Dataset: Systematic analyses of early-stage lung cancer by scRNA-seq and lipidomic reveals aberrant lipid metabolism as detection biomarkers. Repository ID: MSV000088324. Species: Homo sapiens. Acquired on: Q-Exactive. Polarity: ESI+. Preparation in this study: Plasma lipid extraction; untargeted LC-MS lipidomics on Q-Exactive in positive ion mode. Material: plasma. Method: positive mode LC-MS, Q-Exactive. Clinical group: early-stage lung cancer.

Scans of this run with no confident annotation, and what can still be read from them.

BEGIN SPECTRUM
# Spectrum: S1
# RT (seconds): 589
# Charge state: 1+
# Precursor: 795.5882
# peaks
(86.0972, 16) C5H12N+
(125.0001, 10)
(184.0738, 100) C5H15NO4P+
(185.0772, 6)
END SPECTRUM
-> Likely the lipid PC 33:1;O2 (C41H80NO10P, [M+NH4]+). Confidence 0.77.

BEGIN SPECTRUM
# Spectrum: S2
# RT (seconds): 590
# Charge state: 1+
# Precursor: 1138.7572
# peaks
(83.0498, 8) C5H7O+
(86.0973, 5)
(91.9308, 26)
(107.0500, 47) C7H7O+
(149.0600, 8) C9H9O2+
(163.1121, 77) C11H15O+
(184.0741, 10)
(205.1234, 20) C13H17O2+
(219.1748, 100) C15H23O+
(220.1773, 6)
(415.1736, 8) C30H23O2+
(434.9575, 5)
(563.2305, 49)
(619.2891, 29)
(620.2863, 9)
(675.3508, 34) C40H51O9+
(676.3547, 10)
(729.2861, 10)
(731.4165, 42) C44H59O9+
(732.4260, 5) C47H58NO6+
(785.3423, 19)
(787.4800, 10) C48H67O9+
(841.4123, 10)
(843.5260, 8) C48H75O12+
(889.0977, 6)
(897.4681, 6)
(1015.4304, 6)
(1138.7415, 20)
END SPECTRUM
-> Best ion formula, uncertain: C69H104NO12+. Confidence 0.69.
Structure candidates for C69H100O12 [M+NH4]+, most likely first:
- 0.23 CC(C)(C)c1cc(CCC(=O)OCC(COC(=O)CCc2cc(C(C)(C)C)c(O)c(C(C)(C)C)c2)(COC(=O)CCc2cc(C(C)(C)C)c(O)c(C(C)(C)C)c2)COC(=O)CCc2cc(C(C)(C)C)c(O)c(C(C)(C)C)c2)ccc1O
- 0.08 CC(C)(C)c1cc(CCC(=O)OC(OC(=O)CCc2cc(C(C)(C)C)c(O)c(C(C)(C)C)c2)(OC(=O)CCc2cc(C(C)(C)C)c(O)c(C(C)(C)C)c2)OC(=O)CCc2cc(C(C)(C)C)c(O)c(C(C)(C)C)c2)cc(C(C)(C)C)c1O
- 0.69 not listed

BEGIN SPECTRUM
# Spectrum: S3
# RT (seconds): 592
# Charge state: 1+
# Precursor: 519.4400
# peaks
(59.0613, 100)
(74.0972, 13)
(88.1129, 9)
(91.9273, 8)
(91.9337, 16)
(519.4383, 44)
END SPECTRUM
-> The ion is C31H60NaO4+. Another ion of the same compound would help confirm this. Much of the strong signal is not assigned to this ion.

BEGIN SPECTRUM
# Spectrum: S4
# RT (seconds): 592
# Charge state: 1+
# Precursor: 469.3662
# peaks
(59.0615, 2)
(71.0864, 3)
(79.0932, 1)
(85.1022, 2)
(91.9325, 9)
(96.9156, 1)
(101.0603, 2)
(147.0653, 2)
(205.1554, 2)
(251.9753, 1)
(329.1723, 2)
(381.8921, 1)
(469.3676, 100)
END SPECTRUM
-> By mass alone: 85.1022 C6H13+, 71.0864 C5H11+, 59.0615 C2H7N2+.

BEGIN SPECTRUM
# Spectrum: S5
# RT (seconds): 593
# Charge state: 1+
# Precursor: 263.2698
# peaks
(86.0971, 16) C5H12N+ loss of C9H23NO2
(132.1387, 100) C7H18NO+ loss of C7H17NO
(133.1421, 5)
(219.1747, 13)
END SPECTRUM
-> Best ion formula, uncertain: C14H35N2O2+. Confidence 0.78.

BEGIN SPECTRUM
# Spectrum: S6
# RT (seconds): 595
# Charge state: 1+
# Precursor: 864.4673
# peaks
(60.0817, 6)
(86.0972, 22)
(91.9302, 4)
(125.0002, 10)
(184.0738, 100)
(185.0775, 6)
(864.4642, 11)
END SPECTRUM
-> By mass alone: 86.0972 C5H12N+, 60.0817 C3H10N+.

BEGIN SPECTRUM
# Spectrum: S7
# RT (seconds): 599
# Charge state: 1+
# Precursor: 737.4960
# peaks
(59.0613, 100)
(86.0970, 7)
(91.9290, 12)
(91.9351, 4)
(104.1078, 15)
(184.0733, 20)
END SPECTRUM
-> By mass alone: 104.1078 C5H14NO+, 86.0970 C5H12N+, 59.0613 C2H7N2+.

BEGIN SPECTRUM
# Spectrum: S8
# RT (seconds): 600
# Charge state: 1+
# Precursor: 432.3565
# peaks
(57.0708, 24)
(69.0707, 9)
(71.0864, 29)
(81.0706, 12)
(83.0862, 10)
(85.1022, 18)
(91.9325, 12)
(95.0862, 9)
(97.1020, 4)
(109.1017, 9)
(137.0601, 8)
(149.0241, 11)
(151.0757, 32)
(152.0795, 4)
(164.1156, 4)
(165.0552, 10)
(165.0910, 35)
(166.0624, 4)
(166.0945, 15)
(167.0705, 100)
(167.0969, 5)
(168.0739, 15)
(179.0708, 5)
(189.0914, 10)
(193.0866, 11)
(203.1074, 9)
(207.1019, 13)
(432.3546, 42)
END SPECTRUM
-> By mass alone: 109.1017 C8H13+, 95.0862 C7H11+, 85.1022 C6H13+, 83.0862 C6H11+, 81.0706 C6H9+, 71.0864 C5H11+, 69.0707 C5H9+, 57.0708 C4H9+.

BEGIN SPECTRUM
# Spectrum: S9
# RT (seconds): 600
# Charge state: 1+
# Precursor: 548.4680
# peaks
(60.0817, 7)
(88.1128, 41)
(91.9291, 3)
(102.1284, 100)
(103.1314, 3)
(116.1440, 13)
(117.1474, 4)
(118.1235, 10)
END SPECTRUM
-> By mass alone: 118.1235 C6H16NO+, 116.1440 C7H18N+, 102.1284 C6H16N+, 88.1128 C5H14N+, 60.0817 C3H10N+. Formula candidates: C34H62NO4+ (score 0.64, explains 64%).

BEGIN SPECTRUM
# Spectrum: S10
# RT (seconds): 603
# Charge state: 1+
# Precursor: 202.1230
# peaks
(174.0917, 46) C11H12NO+ loss of C2H4
(175.0949, 4)
(202.1230, 100) precursor
END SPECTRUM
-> Tentatively 6-ethoxy-2,4-dimethylquinoline, CCOc1ccc2nc(C)cc(C)c2c1 (C13H15NO, [M+H]+). Class: Quinolines and derivatives. Confidence 0.67.
Structure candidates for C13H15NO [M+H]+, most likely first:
- 0.67 6-ethoxy-2,4-dimethylquinoline, CCOc1ccc2nc(C)cc(C)c2c1
- 0.33 not listed

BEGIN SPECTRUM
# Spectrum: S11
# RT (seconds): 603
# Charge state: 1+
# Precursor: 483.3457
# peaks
(57.0709, 49) C4H9+
(71.0864, 68) C5H11+
(83.0500, 5) C5H7O+
(85.1020, 42) C6H13+
(89.0609, 6)
(91.9317, 45)
(101.0604, 29) C5H9O2+
(111.0445, 32) C6H7O2+
(112.0680, 5)
(129.0553, 36) C6H9O3+
(147.0656, 24) C6H11O4+
(200.2030, 7)
(208.2488, 5)
(264.2756, 7)
(297.2442, 5)
(302.8610, 5)
(311.2970, 10) C20H39O2+ loss of C9H9NaO2
(338.6507, 5)
(360.1145, 6)
(439.7124, 5)
(475.1682, 5)
(483.3467, 100) precursor
END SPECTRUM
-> Tentatively 2-O-(8-methylnonyl) 1-O-undecyl benzene-1,2-dicarboxylate, CCCCCCCCCCCOC(=O)c1ccccc1C(=O)OCCCCCCCC(C)C or a related isomer (C29H48O4, [M+Na]+). Another ion of the same compound would help confirm this. Confidence 0.51.

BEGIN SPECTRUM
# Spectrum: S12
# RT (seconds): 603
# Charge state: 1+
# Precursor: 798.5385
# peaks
(59.0612, 10)
(86.0973, 20) C5H12N+
(91.9279, 4)
(91.9340, 5)
(125.0002, 11)
(184.0738, 100)
(798.5438, 9) precursor
END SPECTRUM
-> Best ion formula, uncertain: C42H82KNO8P+. Another ion of the same compound would help confirm this. Confidence 0.55.

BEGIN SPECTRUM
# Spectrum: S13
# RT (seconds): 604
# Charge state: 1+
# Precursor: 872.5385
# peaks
(86.0970, 27) C5H12N+
(91.9283, 3)
(91.9338, 4)
(124.9997, 12)
(184.0737, 100)
(872.5389, 21) precursor
END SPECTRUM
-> Best ion formula, uncertain: C47H80NNaO10P+. Another ion of the same compound would help confirm this. Confidence 0.84.

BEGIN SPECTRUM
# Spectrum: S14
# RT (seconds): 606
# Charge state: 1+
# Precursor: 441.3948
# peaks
(57.0707, 35) C4H9+
(59.0613, 100)
(71.0862, 50) C5H11+
(74.9501, 6)
(85.1021, 23) C6H13+
(91.9285, 13)
(91.9335, 9)
(101.0603, 37) C5H9O2+
(111.0446, 36) C6H7O2+
(129.0549, 31) C6H9O3+
(147.0646, 22) C6H11O4+
(195.1406, 6) C12H19O2+
(197.0590, 7)
(233.1147, 6)
(234.9144, 6)
(311.2579, 9) C19H35O3+ loss of C8H18O
(325.2176, 6)
END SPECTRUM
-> Ion C27H53O4+, likely [M+H]+ of C27H52O4; structure open. Class: Fatty Acyls. Confidence 0.88.
Structure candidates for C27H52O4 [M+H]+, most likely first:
- 0.14 CCCCCCCCCCCCCOC(=O)CCCCC(=O)OCCCCCCCC (in silico)
- 0.86 not listed

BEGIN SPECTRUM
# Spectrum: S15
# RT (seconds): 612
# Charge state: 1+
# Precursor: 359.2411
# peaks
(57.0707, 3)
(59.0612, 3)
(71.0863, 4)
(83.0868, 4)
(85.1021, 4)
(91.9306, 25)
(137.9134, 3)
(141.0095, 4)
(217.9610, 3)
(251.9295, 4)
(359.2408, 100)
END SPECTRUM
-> The ion is C17H36NaO6+. Another ion of the same compound would help confirm this.

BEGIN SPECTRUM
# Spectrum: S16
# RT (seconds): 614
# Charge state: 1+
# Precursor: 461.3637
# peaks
(57.0708, 32) C4H9+
(59.0613, 100)
(71.0864, 50) C5H11+
(72.0895, 3)
(85.1019, 52) C6H13+
(91.9277, 11)
(91.9339, 20)
(99.1177, 4) C7H15+
(107.8878, 3)
(149.0233, 36) C8H5O3+
(211.1113, 3)
(223.1194, 4)
(234.9052, 4)
(376.9780, 4)
(424.9958, 4)
END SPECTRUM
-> Ion C29H49O4+, likely [M+H]+ of C29H48O4; structure open. Class: Benzene and substituted derivatives. Confidence 0.85.
Structure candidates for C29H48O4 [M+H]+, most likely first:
- 0.10 CC(C)CCCCCCCCOC(=O)c1ccccc1C(=O)OCCCCCCCC(C)C
- 0.08 1-O-decyl 2-O-undecyl benzene-1,2-dicarboxylate, CCCCCCCCCCCOC(=O)c1ccccc1C(=O)OCCCCCCCCCC
- 0.05 CC(C)CCCCCCCCCCOC(=O)c1ccccc1C(=O)OCCCCCC(C)C
- 0.04 1-O-decyl 2-O-(9-methyldecyl) benzene-1,2-dicarboxylate, CCCCCCCCCCOC(=O)c1ccccc1C(=O)OCCCCCCCCC(C)C
- 0.03 2-O-(8-methylnonyl) 1-O-undecyl benzene-1,2-dicarboxylate, CCCCCCCCCCCOC(=O)c1ccccc1C(=O)OCCCCCCCC(C)C
- 0.70 not listed

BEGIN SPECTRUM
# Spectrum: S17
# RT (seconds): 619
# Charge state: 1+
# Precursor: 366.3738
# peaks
(57.0706, 6) C4H9+
(59.0613, 6)
(69.0707, 8) C5H9+
(81.0705, 11) C6H9+
(83.0865, 6) C6H11+
(88.1128, 100) C5H14N+
(91.9313, 58)
(97.1018, 10) C7H13+
(279.0940, 7)
(366.3742, 31) precursor
END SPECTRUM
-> Ion C24H48NO+, likely [M+H]+ of C24H47NO; structure open. Confidence 0.83.

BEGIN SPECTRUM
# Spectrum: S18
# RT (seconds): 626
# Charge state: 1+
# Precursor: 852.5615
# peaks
(60.0817, 3)
(67.0551, 19) C5H7+
(69.0708, 6) C5H9+
(71.0736, 3)
(71.0863, 20) C5H11+
(81.0706, 24) C6H9+
(83.0863, 6) C6H11+
(85.1021, 7) C6H13+
(86.0972, 17)
(91.9280, 19)
(91.9343, 13)
(93.0712, 4) C7H9+
(95.0861, 28) C7H11+
(109.1017, 8) C8H13+
(123.1174, 4)
(147.8780, 4)
(184.0737, 87) C5H15NO4P+
(185.0761, 4)
(286.3076, 4)
(341.3049, 5) C21H41O3+
(575.5040, 100) C37H67O4+
(576.5060, 20)
(675.4194, 5)
END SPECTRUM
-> The ion is C43H83NO13P+. Class: Glycerophospholipids. This scan alone may not settle the call. Confidence 0.97.

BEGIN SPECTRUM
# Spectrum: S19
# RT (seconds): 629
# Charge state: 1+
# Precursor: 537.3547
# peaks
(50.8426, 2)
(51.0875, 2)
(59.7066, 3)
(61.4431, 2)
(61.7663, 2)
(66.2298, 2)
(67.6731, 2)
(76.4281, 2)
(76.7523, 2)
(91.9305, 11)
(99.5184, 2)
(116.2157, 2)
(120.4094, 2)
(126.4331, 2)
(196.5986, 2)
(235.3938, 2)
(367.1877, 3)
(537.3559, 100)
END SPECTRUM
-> The ion is C29H54KO6+. Another ion of the same compound would help confirm this.
